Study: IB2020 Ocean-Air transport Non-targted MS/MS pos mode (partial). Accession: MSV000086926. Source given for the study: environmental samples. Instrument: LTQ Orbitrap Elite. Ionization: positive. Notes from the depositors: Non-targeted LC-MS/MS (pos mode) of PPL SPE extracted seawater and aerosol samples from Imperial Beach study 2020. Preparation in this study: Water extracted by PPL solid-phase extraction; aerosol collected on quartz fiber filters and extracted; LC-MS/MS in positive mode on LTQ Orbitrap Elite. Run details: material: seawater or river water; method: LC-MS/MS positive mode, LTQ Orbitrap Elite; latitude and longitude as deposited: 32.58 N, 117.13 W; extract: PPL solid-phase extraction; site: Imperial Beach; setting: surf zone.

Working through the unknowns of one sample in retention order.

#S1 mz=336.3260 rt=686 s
strong (>30%): 95.0850 [C7H11+] 301.2882 [C22H37+ (loss of H2O + NH3)] 319.2986 [C22H39O+ (loss of NH3)] 336.3253 [C22H42NO+ (precursor)]
medium (5-30%): 81.0694 [C6H9+] 83.0851 [C6H11+] 97.1007 [C7H13+] 109.1007 [C8H13+] 111.1163 [C8H15+] 114.0909 [C6H12NO+] 121.1007 [C9H13+] 123.1164 [C9H15+] 128.1065 [C7H14NO+] 133.1007 [C10H13+] 135.1164 [C10H15+] 137.1321 [C10H17+] 142.1222 [C8H16NO+] 147.1164 [C11H15+] 149.1320 [C11H17+] 161.1320 [C12H17+] 302.2914 320.3022
Tentatively the lipid FA 22:2 amide (C22H41NO, [M+H]+).

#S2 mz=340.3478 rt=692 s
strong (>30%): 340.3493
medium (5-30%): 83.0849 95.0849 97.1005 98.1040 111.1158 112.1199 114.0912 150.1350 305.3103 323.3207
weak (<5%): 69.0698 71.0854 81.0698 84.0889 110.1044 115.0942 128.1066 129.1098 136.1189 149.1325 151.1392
Precursor loses NH3 to 323.3207, H2O + NH3 to 305.3103. Fragments with one fitting formula: 128.1066 C7H14NO+, 114.0912 C6H12NO+, 97.1005 C7H13+, 95.0849 C7H11+, 83.0849 C6H11+, 81.0698 C6H9+, 71.0854 C5H11+, 69.0698 C5H9+.

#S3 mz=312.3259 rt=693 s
strong (>30%): 312.3252 [C20H42NO+ (precursor)]
weak (<5%): 88.0749 [C4H10NO+] 102.0906 [C5H12NO+] 117.0533
Tentatively 4-hexadecylmorpholine, CCCCCCCCCCCCCCCCN1CCOCC1 or a related isomer (C20H41NO, [M+H]+).
Ranked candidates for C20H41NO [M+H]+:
  4-hexadecylmorpholine, CCCCCCCCCCCCCCCCN1CCOCC1, p=53%
  Icosanamide, CCCCCCCCCCCCCCCCCCCC(N)=O, p=8%
  2-hexadecyloxazinane, CCCCCCCCCCCCCCCCN1CCCCO1, p=7%
  N-hexadecylbutanamide, CCCCCCCCCCCCCCCCNC(=O)CCC, p=3%
  none of these, p=29%

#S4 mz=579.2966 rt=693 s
strong (>30%): 564.2712 [C34H36N4O4+•] 565.2742 579.2944 [C35H39N4O4+ (precursor)]
weak (<5%): 422.2442
Ion C35H39N4O4+, likely [M+H]+ of C35H38N4O4; structure open.
Ranked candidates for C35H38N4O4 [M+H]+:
  CCC1=C(C)C2=NC1=CC1=C(C)C3=C(O)CC(=C4NC(=C(C)C5=NC(=C2)C(C(C)=O)=C5C)C(C)C4CCC(=O)OC)C3=N1, p=14%
  CCC(O)=C1C2=NC(=C1C)C=C1NC(=C3CC(=O)C4=C(C)C(=CC5=NC(=C2)C(C)=C5CC)N=C34)C(CCC(=O)OC)C1C, p=9%
  none of these, p=77%

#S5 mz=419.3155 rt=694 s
strong (>30%): 71.0850 149.0227
medium (5-30%): 57.0699 85.1006 407.9966
weak (<5%): 134.8331 167.0339
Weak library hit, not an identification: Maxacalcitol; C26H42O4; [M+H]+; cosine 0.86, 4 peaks. Candidate ion formulas, none certain: C26H43O4+ (57% of fragment height). If right, neutral C26H42O4, [M+H]+. Assuming C26H43O4+: assigned ions: 167.0339 C8H7O4+, 149.0227 C8H5O3+, 85.1006 C6H13+, 71.0850 C5H11+, 57.0699 C4H9+.

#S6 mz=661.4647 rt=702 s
strong (>30%): 405.2232 [C21H34NaO6+] 489.3533 [C28H50NaO5+] 661.4623 [C37H66NaO8+ (precursor)]
medium (5-30%): 109.1006 [C8H13+] 173.1168 [C9H17O3+] 195.0984 [C9H16NaO3+] 383.2420 [C21H35O6+] 406.2275 467.3710 [C28H51O5+] 479.2723 490.3565
weak (<5%): 468.3730
Ion formula probably C37H66NaO8+.

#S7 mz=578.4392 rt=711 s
strong (>30%): 320.2182 [C17H31NNaO3+] 578.4370 [C32H61NNaO6+ (precursor)]
medium (5-30%): 334.2339 [C18H33NNaO3+]
weak (<5%): 348.2495 [C19H35NNaO3+]
Ion formula probably C32H61NNaO6+.

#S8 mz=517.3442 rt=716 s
strong (>30%): 265.0616 [C13H14O4P+] 391.2020 [C22H32O4P+]
medium (5-30%): 71.0837
weak (<5%): 85.0990
Ion formula probably C31H50O4P+. Likely class: Organic phosphoric acids and derivatives.

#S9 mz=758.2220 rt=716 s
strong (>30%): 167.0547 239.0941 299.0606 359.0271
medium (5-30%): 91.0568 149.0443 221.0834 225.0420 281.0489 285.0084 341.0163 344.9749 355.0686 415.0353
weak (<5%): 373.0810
Reads as siloxane background ion.

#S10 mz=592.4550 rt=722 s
strong (>30%): 334.2343 [C18H33NNaO3+] 592.4528 [C33H63NNaO6+ (precursor)]
medium (5-30%): 335.2377
Ion C33H63NNaO6+, likely [M+Na]+ of C33H63NO6; structure open. Likely class: Carboxylic acids and derivatives.
Ranked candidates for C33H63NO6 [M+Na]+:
  CC(C)CCCCCCCCCCC(CC(=O)NCC(=O)O)OC(=O)CC(O)CCCCCCCCCC(C)C (in silico), p=12%
  COC(=O)CNC(=O)CC(CCCCCCCCCC(C)C)OC(=O)CC(O)CCCCCCCCCC(C)C (in silico), p=5%
  none of these, p=83%

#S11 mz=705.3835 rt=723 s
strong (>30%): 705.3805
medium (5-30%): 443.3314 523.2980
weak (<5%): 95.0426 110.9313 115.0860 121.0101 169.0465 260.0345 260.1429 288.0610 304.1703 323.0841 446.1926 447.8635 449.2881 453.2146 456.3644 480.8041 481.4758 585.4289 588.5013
Ion formula probably C36H58NaO12+. A better scan would help confirm this.

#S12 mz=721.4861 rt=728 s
strong (>30%): 225.1090 [C10H18NaO4+] 397.2740 465.2440 [C23H38NaO8+] 519.3643 [C29H52NaO6+] 721.4841 [C39H70NaO10+ (precursor)]
medium (5-30%): 203.1271 [C10H19O4+] 469.2747 [C23H42NaO8+] 493.2729 497.3768
weak (<5%): 85.9510 533.3759
Ion formula probably C39H70NaO10+.

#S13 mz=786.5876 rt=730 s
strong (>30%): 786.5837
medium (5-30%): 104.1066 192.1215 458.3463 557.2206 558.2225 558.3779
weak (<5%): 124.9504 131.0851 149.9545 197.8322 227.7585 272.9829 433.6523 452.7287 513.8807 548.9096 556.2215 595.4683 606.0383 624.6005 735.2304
Ion formula probably C47H80NO8+. A better scan would help confirm this.

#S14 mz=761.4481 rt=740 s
strong (>30%): 325.2336 [C17H34NaO4+] 535.4312 [C31H60NaO5+]
medium (5-30%): 285.2414 [C17H33O3+]
weak (<5%): 230.9926 249.0031 [C6H10NaO7S+] 486.3772
Tentatively the lipid SQDG 28:0 (C37H70O12S, [M+Na]+).

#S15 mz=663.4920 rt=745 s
strong (>30%): 421.2661 [C21H38N2NaO5+] 663.4891 [C36H68N2NaO7+ (precursor)]
medium (5-30%): 435.2806 [C22H40N2NaO5+] 495.2641 551.3276
weak (<5%): 439.1978 449.2929 576.4475 645.4657
Tentatively Topostin D (D640), CCCCCCCCCCCCCC(CC(=O)NCC(=O)NC(CO)C(=O)O)OC(=O)CCCCCCCCCCCC(C)C or a related isomer (C36H68N2O7, [M+Na]+). A better scan would help confirm this.
Ranked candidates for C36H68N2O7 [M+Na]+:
  CC(C)CCCCCCCCCCCC(=O)OC(CCCCCCCCCCC(C)C)CC(=O)NCC(=O)NC(CO)C(=O)O, p=30%
  Topostin D (D640), CCCCCCCCCCCCCC(CC(=O)NCC(=O)NC(CO)C(=O)O)OC(=O)CCCCCCCCCCCC(C)C, p=10%
  NAGlySer 15:0/16:0, CCCCCCCCCCCCCCC(=O)OC(CCCCCCCC)CCCCCCC(=O)NCC(=O)NC(CO)C(=O)O, p=4%
  CC(C)CCCCCCCCCCCC(CC(=O)NCC(=O)NC(CO)C(=O)O)OC(=O)CCCCCCCCCCC(C)C (in silico), p=3%
  none of these, p=53%

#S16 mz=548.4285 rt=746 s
strong (>30%): 548.4267 [C31H59NNaO5+ (precursor)]
medium (5-30%): 320.2185 [C17H31NNaO3+] 334.2342 [C18H33NNaO3+]
weak (<5%): 306.2037 [C16H29NNaO3+] 321.2201 335.2362 348.2519
Ion C31H59NNaO5+, likely [M+Na]+ of C31H59NO5; structure open.
Ranked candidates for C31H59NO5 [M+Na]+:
  2-(8-tridecanoyloxyhexadecanoylamino)acetic acid, CCCCCCCCCCCCC(=O)OC(CCCCCCCC)CCCCCCC(=O)NCC(=O)O, p=8%
  2-(8-tetradecanoyloxypentadecanoylamino)acetic acid, CCCCCCCCCCCCCC(=O)OC(CCCCCCC)CCCCCCC(=O)NCC(=O)O, p=4%
  CCCCCCCCCCCCCC(CC(=O)NCC(=O)O)OC(=O)CCCCCCCCCCCC (in silico), p=4%
  none of these, p=84%

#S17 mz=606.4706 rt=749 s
strong (>30%): 348.2498 [C19H35NNaO3+] 606.4689 [C34H65NNaO6+ (precursor)]
medium (5-30%): 334.2345 [C18H33NNaO3+] 349.2532
Ion formula probably C34H65NNaO6+.

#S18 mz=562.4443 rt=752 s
strong (>30%): 562.4431 [C32H61NNaO5+ (precursor)]
medium (5-30%): 320.2186 [C17H31NNaO3+]
weak (<5%): 321.2221 334.2359 338.2295 [C17H33NNaO4+] 339.1774 505.4226 [C32H57O4+ (loss of H4NNaO)]
Ion C32H61NNaO5+, likely [M+Na]+ of C32H61NO5; structure open.
Ranked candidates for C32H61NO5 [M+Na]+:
  CC(C)CCCCCCCCCCCC(=O)OC(CCCCCCCCCC(C)C)CC(=O)NCC(=O)O, p=30%
  2-(8-pentadecanoyloxypentadecanoylamino)acetic acid, CCCCCCCCCCCCCCC(=O)OC(CCCCCCC)CCCCCCC(=O)NCC(=O)O, p=8%
  CCCCCCCCCCCCC(CC(=O)NCC(=O)O)OC(=O)CCCCCCCCCCCC(C)C (in silico), p=4%
  CC(C)CCCCCCCCCCC(=O)OC(CCCCCCCCCCC(C)C)CC(=O)NCC(=O)O, p=3%
  none of these, p=55%

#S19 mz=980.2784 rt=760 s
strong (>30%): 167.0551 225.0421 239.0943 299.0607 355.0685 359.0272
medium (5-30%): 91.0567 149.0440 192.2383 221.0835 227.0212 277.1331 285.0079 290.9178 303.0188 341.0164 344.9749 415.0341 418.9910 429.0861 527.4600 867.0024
Reads as siloxane background ion.

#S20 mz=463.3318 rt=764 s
strong (>30%): 251.0810 [C15H11N2O2+] 350.1982 [C22H26N2O2+•] 351.2051 [C22H27N2O2+] 463.3309 [C30H43N2O2+ (precursor)]
medium (5-30%): 239.0811 [C14H11N2O2+] 252.0847 352.2089 363.2059 [C23H27N2O2+] 364.2092
Tentatively 1,4-bis(octylamino)anthracene-9,10-dione, CCCCCCCCNc1ccc(NCCCCCCCC)c2c1C(=O)c1ccccc1C2=O or a related isomer (C30H42N2O2, [M+H]+). Likely class: Anthracenes.
Ranked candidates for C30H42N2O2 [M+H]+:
  1,4-bis(octylamino)anthracene-9,10-dione, CCCCCCCCNc1ccc(NCCCCCCCC)c2c1C(=O)c1ccccc1C2=O, p=26%
  1,4-bis(2-ethylhexylamino)anthracene-9,10-dione, CCCCC(CC)CNc1ccc(NCC(CC)CCCC)c2c1C(=O)c1ccccc1C2=O, p=26%
  none of these, p=48%

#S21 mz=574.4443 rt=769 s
strong (>30%): 348.2499 [C19H35NNaO3+] 574.4424 [C33H61NNaO5+ (precursor)]
medium (5-30%): 349.2534
Tentatively CCCCC=CCCCCCCCC(=O)OC(CCCCCCCC)CCCCCCCC(=O)NCC(=O)O or a related isomer (C33H61NO5, [M+Na]+). Likely class: Carboxylic acids and derivatives.
Ranked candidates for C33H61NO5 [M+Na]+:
  CCCCC=CCCCCCCCC(=O)OC(CCCCCCCC)CCCCCCCC(=O)NCC(=O)O, p=20%
  CC(C)CCCCCCC=CCCC(=O)OC(CCCCCCCCCCCC(C)C)CC(=O)NCC(=O)O (in silico), p=8%
  none of these, p=72%

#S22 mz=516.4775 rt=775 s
strong (>30%): 262.2524 [C18H32N+]
medium (5-30%): 250.2525 [C17H32N+] 263.2559 280.2629 [C18H34NO+]
Tentatively the lipid Cer 34:3;O2 (C34H63NO3, [M+H-H2O]+).
